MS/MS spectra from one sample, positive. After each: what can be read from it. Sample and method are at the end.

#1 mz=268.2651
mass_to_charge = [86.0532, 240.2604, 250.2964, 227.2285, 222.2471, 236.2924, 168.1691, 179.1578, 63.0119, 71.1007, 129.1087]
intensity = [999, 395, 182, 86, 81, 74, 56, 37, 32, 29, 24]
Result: Tentative composition C17H34NO+. This scan alone may not settle the call. Some main peaks are unassigned, so the spectrum may be mixed. tR 7.2 min.

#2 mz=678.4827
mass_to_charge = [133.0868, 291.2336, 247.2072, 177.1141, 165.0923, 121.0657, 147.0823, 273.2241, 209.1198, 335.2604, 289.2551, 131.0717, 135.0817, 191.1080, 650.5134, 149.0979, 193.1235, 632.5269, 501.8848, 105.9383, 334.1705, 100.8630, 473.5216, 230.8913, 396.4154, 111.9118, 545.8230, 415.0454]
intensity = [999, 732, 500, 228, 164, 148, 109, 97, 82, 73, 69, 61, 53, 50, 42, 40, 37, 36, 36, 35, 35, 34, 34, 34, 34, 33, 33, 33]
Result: [M+NH4]+ of C35H64O11; a weak lead is CCCCCCCCCc1ccc(OCCOCCOCCOCCOCCOCCOCCOCCOCCOCCO)cc1 or something close to it. Estimated probability 0.52. tR 6.9 min.
Annotated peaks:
  121.0657: C8H9O+
  131.0717: C6H11O3+
  133.0868: C6H13O3+
  135.0817: C9H11O+
  165.0923: C10H13O2+
  177.1141: C8H17O4+
  191.1080: C12H15O2+
  247.2072: C17H27O+
  289.2551: C20H33O+
  291.2336: C19H31O2+
  335.2604: C21H35O3+
Chance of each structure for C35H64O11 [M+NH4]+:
  CCCCCCCCCc1ccc(OCCOCCOCCOCCOCCOCCOCCOCCOCCOCCO)cc1 0.34
  CC(C)CC(C)CC(C)c1ccc(OCCOCCOCCOCCOCCOCCOCCOCCOCCOCCO)cc1 0.06
  CCC(C)CCC(CC)c1ccc(OCCOCCOCCOCCOCCOCCOCCOCCOCCOCCO)cc1 0.06
  CCCCCCC(C)(C)c1ccc(OCCOCCOCCOCCOCCOCCOCCOCCOCCOCCO)cc1 0.04
  CC(C)CCCCCCc1ccc(OCCOCCOCCOCCOCCOCCOCCOCCOCCOCCO)cc1 0.03
  other 0.47

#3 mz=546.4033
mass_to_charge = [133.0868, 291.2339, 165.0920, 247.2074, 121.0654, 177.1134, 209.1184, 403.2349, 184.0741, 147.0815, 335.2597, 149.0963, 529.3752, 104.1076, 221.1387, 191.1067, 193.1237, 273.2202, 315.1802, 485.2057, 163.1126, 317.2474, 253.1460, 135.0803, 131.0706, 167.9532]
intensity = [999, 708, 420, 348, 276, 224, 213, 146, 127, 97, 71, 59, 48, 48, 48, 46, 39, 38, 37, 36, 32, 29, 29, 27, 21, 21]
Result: [M+NH4]+ of C29H52O8; a weak lead is CCCCCCCCCc1ccc(OCCOCCOCCOCCOCCOCCOCCO)cc1 or something close to it. Estimated probability 0.51. tR 7.1 min.
Annotated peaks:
  121.0654: C8H9O+
  147.0815: C10H11O+
  149.0963: C10H13O+
  165.0920: C10H13O2+
  184.0741: C9H12O4+•
  209.1184: C12H17O3+
  247.2074: C17H27O+
  291.2339: C19H31O2+
  403.2349: C20H35O8+
  529.3752: C29H53O8+ (loss of NH3)
Chance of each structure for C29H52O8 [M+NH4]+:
  CCCCCCCCCc1ccc(OCCOCCOCCOCCOCCOCCOCCO)cc1 0.21
  CCCCCCC(C)(C)c1ccc(OCCOCCOCCOCCOCCOCCOCCO)cc1 0.17
  other 0.62

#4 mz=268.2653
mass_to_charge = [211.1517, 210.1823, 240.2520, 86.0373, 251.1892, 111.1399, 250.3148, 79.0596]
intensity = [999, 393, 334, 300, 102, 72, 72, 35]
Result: Tentative composition C17H34NO+. This scan alone may not settle the call. Some main peaks are unassigned, so the spectrum may be mixed. tR 7.3 min.

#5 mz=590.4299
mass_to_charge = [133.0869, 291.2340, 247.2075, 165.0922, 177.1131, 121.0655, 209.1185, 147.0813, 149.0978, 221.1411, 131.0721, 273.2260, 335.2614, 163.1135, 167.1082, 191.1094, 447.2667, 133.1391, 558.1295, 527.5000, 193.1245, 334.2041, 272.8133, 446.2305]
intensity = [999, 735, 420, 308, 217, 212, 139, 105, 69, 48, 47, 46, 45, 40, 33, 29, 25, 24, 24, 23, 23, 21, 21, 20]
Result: [M+NH4]+ of C31H56O9; a weak lead is CCCCCCCCCc1ccc(OCCOCCOCCOCCOCCOCCOCCOCCO)cc1 or something close to it. Estimated probability 0.52. tR 7.0 min.
Annotated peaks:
  121.0655: C8H9O+
  147.0813: C10H11O+
  149.0978: C10H13O+
  163.1135: C11H15O+
  165.0922: C10H13O2+
  209.1185: C12H17O3+
  247.2075: C17H27O+
  291.2340: C19H31O2+
Chance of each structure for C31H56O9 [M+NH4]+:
  CCCCCCCCCc1ccc(OCCOCCOCCOCCOCCOCCOCCOCCO)cc1 0.29
  CCC(C)CCC(CC)c1ccc(OCCOCCOCCOCCOCCOCCOCCOCCO)cc1 0.04
  CCCCCCC(C)(C)c1ccc(OCCOCCOCCOCCOCCOCCOCCOCCO)cc1 0.04
  CCCCC(CCCC)c1ccc(OCCOCCOCCOCCOCCOCCOCCOCCO)cc1 0.03
  other 0.60

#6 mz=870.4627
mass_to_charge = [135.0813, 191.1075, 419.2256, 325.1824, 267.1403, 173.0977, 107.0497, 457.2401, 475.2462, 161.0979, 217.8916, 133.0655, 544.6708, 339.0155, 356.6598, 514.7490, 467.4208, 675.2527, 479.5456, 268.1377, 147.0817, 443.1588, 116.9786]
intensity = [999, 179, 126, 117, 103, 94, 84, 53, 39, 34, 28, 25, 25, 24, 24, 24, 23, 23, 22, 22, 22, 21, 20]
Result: C54H64NO9+; most likely C54H60O9 as [M+NH4]+. No structure assigned. Estimated probability 0.82. tR 7.0 min.
Annotated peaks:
  107.0497: C7H7O+
  135.0813: C9H11O+
  173.0977: C12H13O+
  191.1075: C12H15O2+
  267.1403: C18H19O2+
  325.1824: C21H25O3+
  419.2256: C30H29NO+•
  457.2401: C30H33O4+
Chance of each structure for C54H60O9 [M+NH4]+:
  CC(C)(c1ccc(O)cc1)c1ccc(OCC(O)COc2ccc(C(C)(C)c3ccc(OCC(O)COc4ccc(C(C)(C)c5ccc(OCC6CO6)cc5)cc4)cc3)cc2)cc1 (in silico) 0.20
  CC1(C)c2ccc(cc2)OCC(O)COc2ccc(cc2)C(C)(C)c2ccc(cc2)OCC(O)COc2ccc(cc2)C(C)(C)c2ccc(cc2)OCC(O)COc2ccc1cc2 0.04
  other 0.76

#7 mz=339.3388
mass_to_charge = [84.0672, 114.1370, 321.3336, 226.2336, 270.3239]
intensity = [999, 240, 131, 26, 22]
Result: Tentative composition C21H43N2O+. This scan alone may not settle the call. tR 7.0 min.

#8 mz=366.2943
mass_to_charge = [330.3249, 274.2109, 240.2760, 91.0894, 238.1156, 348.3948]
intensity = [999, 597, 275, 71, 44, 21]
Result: Ion formula C23H41ClN+; adduct and structure open. This scan alone may not settle the call. Some main peaks are unassigned, so the spectrum may be mixed. tR 7.3 min.

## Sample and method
Species: Homo sapiens
Mass spectrometer: LTQ Orbitrap Velos
Sample metadata: strain: HEK293T; time: 48 h; treatment: viral protein N plasmid; material: cells
Project: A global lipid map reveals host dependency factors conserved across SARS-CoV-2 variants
